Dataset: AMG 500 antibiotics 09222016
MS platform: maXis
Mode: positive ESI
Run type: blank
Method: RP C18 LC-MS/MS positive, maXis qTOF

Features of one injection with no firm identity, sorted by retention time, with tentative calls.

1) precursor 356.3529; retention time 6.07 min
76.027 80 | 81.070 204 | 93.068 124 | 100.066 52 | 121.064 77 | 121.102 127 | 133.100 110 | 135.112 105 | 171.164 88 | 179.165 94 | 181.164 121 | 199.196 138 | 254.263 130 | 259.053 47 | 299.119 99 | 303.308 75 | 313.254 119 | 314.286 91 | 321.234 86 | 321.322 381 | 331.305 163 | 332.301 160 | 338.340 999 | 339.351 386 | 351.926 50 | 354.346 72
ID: Likely formula C22H45NO2 ([M+H]+, ion C22H46NO2+). Confidence 0.71.
Peaks:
- 81.070: C6H9+
- 121.102: C9H13+
- 133.100: C10H13+
- 338.340: C22H44NO+ (H2O lost)

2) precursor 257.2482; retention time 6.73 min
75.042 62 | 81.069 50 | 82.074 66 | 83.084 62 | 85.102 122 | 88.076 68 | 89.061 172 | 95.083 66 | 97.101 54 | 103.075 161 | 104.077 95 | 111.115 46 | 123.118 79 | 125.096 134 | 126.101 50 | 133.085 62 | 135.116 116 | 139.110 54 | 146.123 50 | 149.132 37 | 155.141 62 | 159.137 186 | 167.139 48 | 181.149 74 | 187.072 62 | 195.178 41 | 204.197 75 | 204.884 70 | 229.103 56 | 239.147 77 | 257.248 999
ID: Likely formula C16H32O2 ([M+H]+, ion C16H33O2+).

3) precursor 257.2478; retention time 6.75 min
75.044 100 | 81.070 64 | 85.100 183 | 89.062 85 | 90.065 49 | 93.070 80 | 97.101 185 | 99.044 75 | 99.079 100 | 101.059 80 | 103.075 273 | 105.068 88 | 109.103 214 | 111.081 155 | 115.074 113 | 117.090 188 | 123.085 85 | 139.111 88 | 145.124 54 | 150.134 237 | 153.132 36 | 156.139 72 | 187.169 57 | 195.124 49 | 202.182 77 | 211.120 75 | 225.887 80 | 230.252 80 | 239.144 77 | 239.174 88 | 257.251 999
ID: Not annotated.

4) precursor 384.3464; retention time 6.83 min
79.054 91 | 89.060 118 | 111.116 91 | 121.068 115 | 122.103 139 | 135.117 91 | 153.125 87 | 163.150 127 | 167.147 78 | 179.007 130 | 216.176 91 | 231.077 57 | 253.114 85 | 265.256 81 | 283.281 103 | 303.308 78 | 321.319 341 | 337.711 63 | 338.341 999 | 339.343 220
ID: The ion is C23H46NO3+.

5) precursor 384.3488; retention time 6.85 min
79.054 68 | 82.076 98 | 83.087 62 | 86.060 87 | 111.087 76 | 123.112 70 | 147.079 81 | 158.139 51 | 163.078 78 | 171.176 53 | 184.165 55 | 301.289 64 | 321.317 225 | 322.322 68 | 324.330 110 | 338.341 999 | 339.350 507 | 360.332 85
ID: Tentative composition C23H46NO3+. Confidence 0.80.
Peaks:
- 79.054: C6H7+
- 86.060: C4H8NO+
- 301.289: C22H37+ (CH9NO3 lost)
- 338.341: C22H44NO+ (CH2O2 lost)

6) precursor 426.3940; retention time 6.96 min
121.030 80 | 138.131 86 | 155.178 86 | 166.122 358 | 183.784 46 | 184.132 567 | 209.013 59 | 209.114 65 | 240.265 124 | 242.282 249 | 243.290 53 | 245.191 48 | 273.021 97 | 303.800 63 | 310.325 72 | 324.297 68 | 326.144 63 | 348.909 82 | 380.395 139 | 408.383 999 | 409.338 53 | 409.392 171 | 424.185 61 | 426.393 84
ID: The ion is C26H52NO3+. This scan alone may not settle the call. Confidence 0.95.
Peaks:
- 166.122: C10H16NO+
- 408.383: C26H50NO2+ (H2O lost)
- 426.393: C26H52NO3+ (precursor)

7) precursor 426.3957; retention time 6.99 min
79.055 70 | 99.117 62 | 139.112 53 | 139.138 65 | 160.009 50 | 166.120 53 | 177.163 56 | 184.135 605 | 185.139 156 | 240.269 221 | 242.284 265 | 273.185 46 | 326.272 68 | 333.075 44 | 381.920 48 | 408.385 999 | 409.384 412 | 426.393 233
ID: The ion is C26H52NO3+. This scan alone may not settle the call. Confidence 0.95.
Peaks:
- 79.055: C6H7+
- 99.117: C7H15+
- 139.112: C9H15O+
- 177.163: C13H21+
- 240.269: C16H34N+
- 242.284: C16H36N+
- 408.385: C26H50NO2+ (H2O lost)
- 426.393: C26H52NO3+ (precursor)

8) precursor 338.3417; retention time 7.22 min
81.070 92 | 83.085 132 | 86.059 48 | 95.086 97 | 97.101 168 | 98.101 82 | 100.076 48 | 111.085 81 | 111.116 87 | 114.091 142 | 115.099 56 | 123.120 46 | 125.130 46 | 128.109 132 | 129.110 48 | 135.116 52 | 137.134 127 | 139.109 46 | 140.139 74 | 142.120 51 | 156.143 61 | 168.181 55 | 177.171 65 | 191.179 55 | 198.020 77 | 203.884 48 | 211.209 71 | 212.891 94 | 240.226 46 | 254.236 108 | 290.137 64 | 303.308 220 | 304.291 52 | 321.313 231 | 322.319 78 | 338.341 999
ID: Probably FA 22:1 amide, C22H43NO, as [M+H]+.

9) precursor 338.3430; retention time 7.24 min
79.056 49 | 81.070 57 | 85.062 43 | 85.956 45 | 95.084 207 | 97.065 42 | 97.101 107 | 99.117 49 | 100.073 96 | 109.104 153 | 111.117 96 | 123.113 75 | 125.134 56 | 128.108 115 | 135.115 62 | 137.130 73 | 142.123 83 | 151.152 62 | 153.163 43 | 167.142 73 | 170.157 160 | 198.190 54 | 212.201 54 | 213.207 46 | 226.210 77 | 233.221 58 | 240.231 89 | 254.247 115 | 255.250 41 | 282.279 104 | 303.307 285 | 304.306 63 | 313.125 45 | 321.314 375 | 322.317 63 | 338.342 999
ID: Probably FA 22:1 amide, C22H43NO, as [M+H]+.

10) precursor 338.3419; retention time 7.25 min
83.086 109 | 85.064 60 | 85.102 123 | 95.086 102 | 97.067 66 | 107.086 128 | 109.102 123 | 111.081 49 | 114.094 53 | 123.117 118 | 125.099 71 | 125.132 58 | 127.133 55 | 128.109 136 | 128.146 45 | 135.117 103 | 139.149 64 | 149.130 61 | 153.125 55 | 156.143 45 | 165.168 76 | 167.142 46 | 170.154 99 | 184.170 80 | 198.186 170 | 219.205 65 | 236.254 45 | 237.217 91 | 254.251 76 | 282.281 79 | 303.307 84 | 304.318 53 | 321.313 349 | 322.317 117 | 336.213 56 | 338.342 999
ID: The ion is C22H44NO+.

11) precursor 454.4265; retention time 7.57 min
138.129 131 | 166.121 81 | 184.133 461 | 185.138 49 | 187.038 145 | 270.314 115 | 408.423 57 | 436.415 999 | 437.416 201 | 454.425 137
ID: Tentatively 10-(octadecylamino)-10-oxodecanoic acid, CCCCCCCCCCCCCCCCCCNC(=O)CCCCCCCCC(=O)O or a related isomer (C28H55NO3, [M+H]+). Confidence 0.66.
Peaks:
- 184.133: C10H18NO2+
- 270.314: C18H40N+
- 436.415: C28H54NO2+ (H2O lost)
- 454.425: C28H56NO3+ (precursor)
Candidates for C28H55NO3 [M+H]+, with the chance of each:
- 10-(octadecylamino)-10-oxodecanoic acid, CCCCCCCCCCCCCCCCCCNC(=O)CCCCCCCCC(=O)O: 0.66
- something else: 0.34

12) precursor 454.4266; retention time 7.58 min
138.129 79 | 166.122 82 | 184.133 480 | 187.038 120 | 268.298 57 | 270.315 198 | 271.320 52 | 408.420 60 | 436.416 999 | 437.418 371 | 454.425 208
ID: Tentatively 10-(octadecylamino)-10-oxodecanoic acid, CCCCCCCCCCCCCCCCCCNC(=O)CCCCCCCCC(=O)O or a related isomer (C28H55NO3, [M+H]+). Class: Fatty Acyls. Confidence 0.65.
Peaks:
- 138.129: C9H16N+
- 166.122: C10H16NO+
- 184.133: C10H18NO2+
- 270.315: C18H40N+
- 408.420: C27H54NO+ (CH2O2 lost)
- 436.416: C28H54NO2+ (H2O lost)
- 454.425: C28H56NO3+ (precursor)
Candidates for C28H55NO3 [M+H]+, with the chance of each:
- 10-(octadecylamino)-10-oxodecanoic acid, CCCCCCCCCCCCCCCCCCNC(=O)CCCCCCCCC(=O)O: 0.65
- something else: 0.35

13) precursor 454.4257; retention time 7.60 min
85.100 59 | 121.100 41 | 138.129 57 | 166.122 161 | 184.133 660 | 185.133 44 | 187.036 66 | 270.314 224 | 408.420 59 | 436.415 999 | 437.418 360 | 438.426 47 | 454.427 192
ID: Tentatively 10-(octadecylamino)-10-oxodecanoic acid, CCCCCCCCCCCCCCCCCCNC(=O)CCCCCCCCC(=O)O or a related isomer (C28H55NO3, [M+H]+). Class: Fatty Acyls. Confidence 0.65.
Peaks:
- 85.100: C6H13+
- 121.100: C9H13+
- 166.122: C10H16NO+
- 184.133: C10H18NO2+
- 185.133: C14H17+
- 270.314: C18H40N+
- 408.420: C27H54NO+ (CH2O2 lost)
- 436.415: C28H54NO2+ (H2O lost)
- 454.427: C28H56NO3+ (precursor)
Candidates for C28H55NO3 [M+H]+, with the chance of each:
- 10-(octadecylamino)-10-oxodecanoic acid, CCCCCCCCCCCCCCCCCCNC(=O)CCCCCCCCC(=O)O: 0.65
- something else: 0.35

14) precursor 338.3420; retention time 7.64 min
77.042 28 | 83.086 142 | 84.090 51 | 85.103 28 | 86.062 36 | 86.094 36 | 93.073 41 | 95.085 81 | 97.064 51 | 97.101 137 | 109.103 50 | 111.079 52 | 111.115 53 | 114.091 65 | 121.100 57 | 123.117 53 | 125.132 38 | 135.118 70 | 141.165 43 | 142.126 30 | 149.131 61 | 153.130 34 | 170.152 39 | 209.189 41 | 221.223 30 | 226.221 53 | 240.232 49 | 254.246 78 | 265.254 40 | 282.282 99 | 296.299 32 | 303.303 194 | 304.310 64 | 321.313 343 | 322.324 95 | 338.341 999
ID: A weak lead: FA 22:1 amide, C22H43NO, [M+H]+. Confidence 0.54.
Peaks:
- 83.086: C6H11+
- 95.085: C7H11+
- 97.064: C6H9O+
- 97.101: C7H13+
- 114.091: C6H12NO+
- 123.117: C9H15+
- 125.132: C9H17+
- 209.189: C14H25O+
- 240.232: C15H30NO+ (C7H14 lost)
- 265.254: C18H33O+ (C4H11N lost)
- 303.303: C22H39+ (H2O + NH3 lost)
- 321.313: C22H41O+ (NH3 lost)
- 338.341: C22H44NO+ (precursor)

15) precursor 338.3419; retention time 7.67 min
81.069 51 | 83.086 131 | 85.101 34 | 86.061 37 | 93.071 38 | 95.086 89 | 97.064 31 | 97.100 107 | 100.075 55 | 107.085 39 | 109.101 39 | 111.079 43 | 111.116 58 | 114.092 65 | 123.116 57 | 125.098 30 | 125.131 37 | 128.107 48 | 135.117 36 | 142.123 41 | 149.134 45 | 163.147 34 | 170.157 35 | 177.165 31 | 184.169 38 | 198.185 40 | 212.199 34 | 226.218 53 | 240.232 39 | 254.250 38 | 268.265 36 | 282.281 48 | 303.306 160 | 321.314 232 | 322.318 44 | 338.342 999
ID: A weak lead: FA 22:1 amide, C22H43NO, [M+H]+. Confidence 0.50.
Peaks:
- 81.069: C6H9+
- 83.086: C6H11+
- 85.101: C6H13+
- 86.061: C4H8NO+
- 93.071: C7H9+
- 95.086: C7H11+
- 97.064: C6H9O+
- 100.075: C5H10NO+
- 107.085: C8H11+
- 109.101: C8H13+
- 111.116: C8H15+
- 114.092: C6H12NO+
- 123.116: C9H15+
- 128.107: C7H14NO+
- 135.117: C10H15+
- 142.123: C8H16NO+
- 163.147: C12H19+
- 184.169: C11H22NO+
- 198.185: C12H24NO+
- 240.232: C15H30NO+ (C7H14 lost)
- 268.265: C17H34NO+ (C5H10 lost)
- 303.306: C22H39+ (H2O + NH3 lost)
- 321.314: C22H41O+ (NH3 lost)
- 338.342: C22H44NO+ (precursor)
